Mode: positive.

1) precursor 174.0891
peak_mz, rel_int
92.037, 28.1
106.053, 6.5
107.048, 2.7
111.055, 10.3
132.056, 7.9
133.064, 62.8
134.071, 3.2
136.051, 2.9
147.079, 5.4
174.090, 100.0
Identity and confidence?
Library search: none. No confident formula. By mass alone: 134.071 C7H8N3+, 132.056 C7H6N3+, 111.055 C5H7N2O+. Retention 664 s.

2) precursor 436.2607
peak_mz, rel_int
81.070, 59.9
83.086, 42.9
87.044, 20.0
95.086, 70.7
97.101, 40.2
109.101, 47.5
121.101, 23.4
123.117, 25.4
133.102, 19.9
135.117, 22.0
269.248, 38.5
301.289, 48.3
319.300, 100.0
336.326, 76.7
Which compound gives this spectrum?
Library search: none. No confident formula. By mass alone: 135.117 C10H15+, 133.102 C10H13+, 123.117 C9H15+, 121.101 C9H13+, 109.101 C8H13+, 97.101 C7H13+, 95.086 C7H11+, 87.044 C4H7O2+, 83.086 C6H11+, 81.070 C6H9+. Retention 672 s.

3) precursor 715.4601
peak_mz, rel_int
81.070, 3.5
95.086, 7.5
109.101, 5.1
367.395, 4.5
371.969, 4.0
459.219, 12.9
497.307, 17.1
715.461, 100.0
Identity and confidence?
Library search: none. No confident formula. By mass alone: 109.101 C8H13+, 95.086 C7H11+, 81.070 C6H9+. Retention 692 s.

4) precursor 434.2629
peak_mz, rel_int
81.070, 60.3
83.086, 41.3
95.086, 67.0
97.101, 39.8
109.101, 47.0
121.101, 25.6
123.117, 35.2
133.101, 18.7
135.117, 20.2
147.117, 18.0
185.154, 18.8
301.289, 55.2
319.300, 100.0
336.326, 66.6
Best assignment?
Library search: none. No confident formula. By mass alone: 147.117 C11H15+, 135.117 C10H15+, 133.101 C10H13+, 123.117 C9H15+, 121.101 C9H13+, 109.101 C8H13+, 97.101 C7H13+, 95.086 C7H11+, 83.086 C6H11+, 81.070 C6H9+. Retention 672 s.

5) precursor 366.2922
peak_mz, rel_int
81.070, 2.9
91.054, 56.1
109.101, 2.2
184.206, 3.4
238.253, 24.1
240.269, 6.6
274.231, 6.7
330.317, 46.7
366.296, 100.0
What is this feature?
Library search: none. Formula candidates: C23H41ClN+ (78% of fragment height). Neutral losses: HCl to 330.317. By mass alone: 91.054 C7H7+, 81.070 C6H9+. Possible markers: 91.054 (benzyl or tropylium). Retention 705 s.

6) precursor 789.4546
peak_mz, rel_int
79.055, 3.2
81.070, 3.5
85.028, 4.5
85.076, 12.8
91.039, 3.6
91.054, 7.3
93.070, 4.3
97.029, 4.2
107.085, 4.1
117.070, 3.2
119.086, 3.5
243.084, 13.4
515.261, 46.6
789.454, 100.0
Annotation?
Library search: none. No confident formula. By mass alone: 119.086 C9H11+, 117.070 C9H9+, 107.085 C8H11+, 97.029 C5H5O2+, 93.070 C7H9+, 91.054 C7H7+, 91.039 C3H7O3+, 85.076 C4H9N2+, 85.028 C4H5O2+, 81.070 C6H9+, 79.055 C6H7+. Possible markers: 91.054 (benzyl or tropylium). Retention 687 s.

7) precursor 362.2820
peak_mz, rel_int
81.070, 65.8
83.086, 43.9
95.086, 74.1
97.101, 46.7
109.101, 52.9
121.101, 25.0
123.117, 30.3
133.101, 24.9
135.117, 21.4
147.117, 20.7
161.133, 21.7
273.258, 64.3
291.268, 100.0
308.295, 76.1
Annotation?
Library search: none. No confident formula. By mass alone: 161.133 C12H17+, 147.117 C11H15+, 135.117 C10H15+, 133.101 C10H13+, 123.117 C9H15+, 121.101 C9H13+, 109.101 C8H13+, 97.101 C7H13+, 95.086 C7H11+, 83.086 C6H11+, 81.070 C6H9+. Retention 648 s.

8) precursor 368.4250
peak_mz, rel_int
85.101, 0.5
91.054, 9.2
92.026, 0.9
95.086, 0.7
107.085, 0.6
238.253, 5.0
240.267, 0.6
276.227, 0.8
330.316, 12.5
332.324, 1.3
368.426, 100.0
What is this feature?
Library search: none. No confident formula. By mass alone: 95.086 C7H11+, 91.054 C7H7+. Possible markers: 91.054 (benzyl or tropylium). Retention 651 s.

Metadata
Source given for the study: environmental samples
Mass spectrometer: Q Exactive
Study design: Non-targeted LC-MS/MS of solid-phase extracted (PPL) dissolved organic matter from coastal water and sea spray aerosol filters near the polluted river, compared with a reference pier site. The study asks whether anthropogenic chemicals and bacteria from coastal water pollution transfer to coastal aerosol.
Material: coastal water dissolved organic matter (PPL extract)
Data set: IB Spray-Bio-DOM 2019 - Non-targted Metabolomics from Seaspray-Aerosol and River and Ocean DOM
